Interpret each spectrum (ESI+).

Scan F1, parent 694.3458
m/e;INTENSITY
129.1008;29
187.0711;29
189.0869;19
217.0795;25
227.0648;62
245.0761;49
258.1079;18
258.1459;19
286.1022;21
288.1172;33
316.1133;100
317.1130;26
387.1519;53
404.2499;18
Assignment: Not annotated. RT 212 s.

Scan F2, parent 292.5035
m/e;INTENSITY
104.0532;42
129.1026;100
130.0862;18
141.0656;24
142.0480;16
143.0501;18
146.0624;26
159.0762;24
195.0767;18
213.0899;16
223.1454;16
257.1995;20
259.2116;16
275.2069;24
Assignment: Not annotated. RT 141 s.

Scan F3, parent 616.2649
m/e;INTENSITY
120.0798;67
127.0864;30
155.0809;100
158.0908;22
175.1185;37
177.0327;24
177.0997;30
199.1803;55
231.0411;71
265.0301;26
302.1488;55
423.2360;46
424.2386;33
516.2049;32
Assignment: By mass alone: 120.0798 C8H10N+. Commonly read as 120.0798 (phenylalanine immonium), though other structures fit. RT 265 s.

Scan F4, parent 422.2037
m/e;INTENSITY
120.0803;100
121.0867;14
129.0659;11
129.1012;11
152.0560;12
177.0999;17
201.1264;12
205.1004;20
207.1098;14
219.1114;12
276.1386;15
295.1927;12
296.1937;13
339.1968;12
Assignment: C19H28N5O6+; most likely C19H27N5O6 as [M+H]+. No structure assigned. Class: Polypeptides. This scan alone may not settle the call. RT 78 s.
Peaks:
- 120.0803 C8H10N+
- 129.0659 C5H9N2O2+
- 201.1264 C14H17O+
- 205.1004 C16H13+
- 219.1114 C12H15N2O2+
- 295.1927 C18H23N4+

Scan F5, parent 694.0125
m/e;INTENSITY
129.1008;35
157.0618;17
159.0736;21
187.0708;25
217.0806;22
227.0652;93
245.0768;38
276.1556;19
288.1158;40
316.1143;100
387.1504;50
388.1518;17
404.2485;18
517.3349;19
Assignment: Unassigned. RT 214 s.

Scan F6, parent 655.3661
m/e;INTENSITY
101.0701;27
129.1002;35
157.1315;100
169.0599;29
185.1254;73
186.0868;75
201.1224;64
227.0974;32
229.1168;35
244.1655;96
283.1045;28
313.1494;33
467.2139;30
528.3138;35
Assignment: By mass alone: 101.0701 C4H9N2O+. RT 263 s.

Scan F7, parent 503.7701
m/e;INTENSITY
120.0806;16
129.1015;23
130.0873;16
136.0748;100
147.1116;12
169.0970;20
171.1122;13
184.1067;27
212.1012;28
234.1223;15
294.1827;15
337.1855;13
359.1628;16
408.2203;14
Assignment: By mass alone: 147.1116 C6H15N2O2+, 120.0806 C8H10N+. Commonly read as 120.0806 (phenylalanine immonium), though other structures fit. RT 227 s.

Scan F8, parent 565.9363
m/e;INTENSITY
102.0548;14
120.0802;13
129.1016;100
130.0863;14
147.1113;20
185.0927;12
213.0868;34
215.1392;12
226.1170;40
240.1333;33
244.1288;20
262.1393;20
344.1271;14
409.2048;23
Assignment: By mass alone: 147.1113 C6H15N2O2+, 120.0802 C8H10N+, 102.0548 C4H8NO2+. RT 235 s.

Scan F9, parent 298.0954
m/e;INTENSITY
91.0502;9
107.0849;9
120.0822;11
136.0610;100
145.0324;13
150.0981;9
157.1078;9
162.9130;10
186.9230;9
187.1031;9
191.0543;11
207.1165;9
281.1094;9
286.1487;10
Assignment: [M+H]+ of C11H15N5O3S; a weak lead is 5'-methylthioadenosine, CSCC1OC(n2cnc3c(N)ncnc32)C(O)C1O or something close to it. RT 56 s.
Possible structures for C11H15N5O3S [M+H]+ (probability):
- 0.38 5'-methylthioadenosine, CSCC1OC(n2cnc3c(N)ncnc32)C(O)C1O
- 0.62 not listed
Peaks:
- 91.0502 C2H7N2O2+
- 107.0849 C8H11+
- 136.0610 C5H6N5+
- 145.0324 C6H9O2S+
- 157.1078 C6H13N4O+
- 191.0543 C8H7N4O2+

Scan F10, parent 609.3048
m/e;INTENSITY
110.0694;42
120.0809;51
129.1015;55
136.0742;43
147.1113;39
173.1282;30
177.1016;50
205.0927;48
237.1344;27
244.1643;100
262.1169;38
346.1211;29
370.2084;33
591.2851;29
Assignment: By mass alone: 147.1113 C6H15N2O2+, 120.0809 C8H10N+. Commonly read as 120.0809 (phenylalanine immonium), though other structures fit. RT 264 s.

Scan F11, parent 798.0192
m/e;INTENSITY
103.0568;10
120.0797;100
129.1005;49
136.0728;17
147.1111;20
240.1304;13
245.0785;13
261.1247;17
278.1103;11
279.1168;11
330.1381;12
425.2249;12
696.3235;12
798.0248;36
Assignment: By mass alone: 147.1111 C6H15N2O2+. RT 275 s.

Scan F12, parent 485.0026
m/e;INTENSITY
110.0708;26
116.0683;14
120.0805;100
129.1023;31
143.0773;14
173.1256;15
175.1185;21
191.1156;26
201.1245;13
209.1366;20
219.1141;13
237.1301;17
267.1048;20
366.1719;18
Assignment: By mass alone: 120.0805 C8H10N+. Commonly read as 120.0805 (phenylalanine immonium), though other structures fit. RT 197 s.

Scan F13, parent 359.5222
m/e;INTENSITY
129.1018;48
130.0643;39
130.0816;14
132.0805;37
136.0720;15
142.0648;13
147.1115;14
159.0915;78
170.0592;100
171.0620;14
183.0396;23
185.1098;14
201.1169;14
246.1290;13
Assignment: By mass alone: 147.1115 C6H15N2O2+, 142.0648 C10H8N+, 132.0805 C9H10N+, 130.0643 C9H8N+. Commonly read as 130.0643 (indole methylene), though other structures fit. RT 218 s.

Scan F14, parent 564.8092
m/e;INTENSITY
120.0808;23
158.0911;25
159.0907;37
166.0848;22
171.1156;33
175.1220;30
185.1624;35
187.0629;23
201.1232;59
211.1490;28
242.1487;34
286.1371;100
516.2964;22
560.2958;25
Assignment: By mass alone: 159.0907 C10H11N2+, 120.0808 C8H10N+. Commonly read as 159.0907 (tryptophan immonium), 120.0808 (phenylalanine immonium), though other structures fit. RT 270 s.

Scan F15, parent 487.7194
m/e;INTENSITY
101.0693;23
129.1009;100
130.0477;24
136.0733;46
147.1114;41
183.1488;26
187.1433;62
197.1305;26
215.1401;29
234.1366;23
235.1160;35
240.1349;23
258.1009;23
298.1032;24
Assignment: By mass alone: 147.1114 C6H15N2O2+, 101.0693 C4H9N2O+. RT 225 s.

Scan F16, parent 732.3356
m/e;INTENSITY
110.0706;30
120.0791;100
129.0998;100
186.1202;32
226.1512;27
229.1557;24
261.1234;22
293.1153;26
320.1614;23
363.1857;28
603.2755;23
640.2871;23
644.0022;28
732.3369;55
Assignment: No confident match or formula. RT 240 s.

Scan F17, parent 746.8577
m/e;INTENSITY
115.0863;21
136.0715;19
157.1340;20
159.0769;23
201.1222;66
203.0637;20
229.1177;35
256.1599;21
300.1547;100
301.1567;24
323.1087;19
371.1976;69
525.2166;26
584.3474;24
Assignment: By mass alone: 157.1340 C8H17N2O+, 115.0863 C5H11N2O+. RT 271 s.

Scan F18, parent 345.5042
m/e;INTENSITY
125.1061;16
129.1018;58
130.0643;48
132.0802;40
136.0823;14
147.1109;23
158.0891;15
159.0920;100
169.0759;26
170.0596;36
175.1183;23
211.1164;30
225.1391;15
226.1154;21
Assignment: By mass alone: 132.0802 C9H10N+, 130.0643 C9H8N+. Commonly read as 130.0643 (indole methylene), though other structures fit. RT 193 s.

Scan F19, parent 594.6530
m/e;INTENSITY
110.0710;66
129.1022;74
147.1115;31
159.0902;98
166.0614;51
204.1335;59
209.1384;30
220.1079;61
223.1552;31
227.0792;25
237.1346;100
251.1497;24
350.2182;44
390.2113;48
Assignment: By mass alone: 147.1115 C6H15N2O2+. RT 267 s.

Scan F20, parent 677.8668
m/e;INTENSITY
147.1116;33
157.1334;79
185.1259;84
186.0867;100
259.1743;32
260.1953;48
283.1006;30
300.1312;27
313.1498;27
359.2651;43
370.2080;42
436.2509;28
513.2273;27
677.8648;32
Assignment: By mass alone: 147.1116 C6H15N2O2+. RT 206 s.

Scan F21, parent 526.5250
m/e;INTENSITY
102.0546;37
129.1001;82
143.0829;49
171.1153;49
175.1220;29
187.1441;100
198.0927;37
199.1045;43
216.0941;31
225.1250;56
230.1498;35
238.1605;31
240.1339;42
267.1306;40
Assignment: By mass alone: 102.0546 C4H8NO2+. RT 190 s.

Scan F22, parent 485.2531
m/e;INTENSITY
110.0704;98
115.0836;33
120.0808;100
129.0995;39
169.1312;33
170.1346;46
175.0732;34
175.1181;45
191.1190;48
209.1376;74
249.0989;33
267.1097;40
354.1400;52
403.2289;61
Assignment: By mass alone: 120.0808 C8H10N+. Commonly read as 120.0808 (phenylalanine immonium), though other structures fit. RT 199 s.

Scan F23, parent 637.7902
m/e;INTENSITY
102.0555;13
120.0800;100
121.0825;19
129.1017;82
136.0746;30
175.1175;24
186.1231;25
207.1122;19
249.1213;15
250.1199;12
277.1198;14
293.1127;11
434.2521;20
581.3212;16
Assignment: By mass alone: 120.0800 C8H10N+, 102.0555 C4H8NO2+. Commonly read as 120.0800 (phenylalanine immonium), though other structures fit. RT 262 s.

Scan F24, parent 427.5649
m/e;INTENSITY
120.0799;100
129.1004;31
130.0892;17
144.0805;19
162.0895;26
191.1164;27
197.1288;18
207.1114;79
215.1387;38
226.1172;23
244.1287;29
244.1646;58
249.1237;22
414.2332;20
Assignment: By mass alone: 144.0805 C10H10N+, 120.0799 C8H10N+. Commonly read as 120.0799 (phenylalanine immonium), though other structures fit. RT 261 s.

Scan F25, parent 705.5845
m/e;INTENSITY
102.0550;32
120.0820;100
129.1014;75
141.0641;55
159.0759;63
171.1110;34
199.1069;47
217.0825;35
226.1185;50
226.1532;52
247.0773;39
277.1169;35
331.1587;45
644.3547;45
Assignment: By mass alone: 102.0550 C4H8NO2+. RT 298 s.

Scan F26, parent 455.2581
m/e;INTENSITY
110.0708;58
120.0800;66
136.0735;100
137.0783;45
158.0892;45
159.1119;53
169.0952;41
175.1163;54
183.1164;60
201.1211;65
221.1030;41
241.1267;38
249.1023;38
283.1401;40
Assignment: By mass alone: 120.0800 C8H10N+. Commonly read as 120.0800 (phenylalanine immonium), though other structures fit. RT 197 s.

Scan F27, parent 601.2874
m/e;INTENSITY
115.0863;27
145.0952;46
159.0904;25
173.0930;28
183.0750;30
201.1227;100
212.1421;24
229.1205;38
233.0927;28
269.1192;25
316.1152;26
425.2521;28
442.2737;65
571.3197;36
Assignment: Neutral losses: C6H8O6 to 425.2521. By mass alone: 115.0863 C5H11N2O+. RT 205 s.

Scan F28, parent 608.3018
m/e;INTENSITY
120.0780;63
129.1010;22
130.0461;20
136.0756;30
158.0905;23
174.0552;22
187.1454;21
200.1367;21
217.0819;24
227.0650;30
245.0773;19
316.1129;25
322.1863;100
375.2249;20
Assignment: C27H42N7O9+; most likely C27H41N7O9 as [M+H]+. No structure assigned. This scan alone may not settle the call. RT 226 s.
Peaks:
- 136.0756 C8H10NO+
- 174.0552 C10H8NO2+

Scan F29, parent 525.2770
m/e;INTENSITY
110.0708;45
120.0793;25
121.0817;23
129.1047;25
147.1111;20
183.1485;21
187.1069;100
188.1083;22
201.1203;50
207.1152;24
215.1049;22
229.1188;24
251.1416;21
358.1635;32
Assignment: By mass alone: 147.1111 C6H15N2O2+. RT 280 s.

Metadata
Source: Mus musculus
Mass spectrometer: maXis
Preparation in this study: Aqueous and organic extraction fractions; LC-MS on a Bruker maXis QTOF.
Extract: aqueous
Study: Mouse dataset
Repository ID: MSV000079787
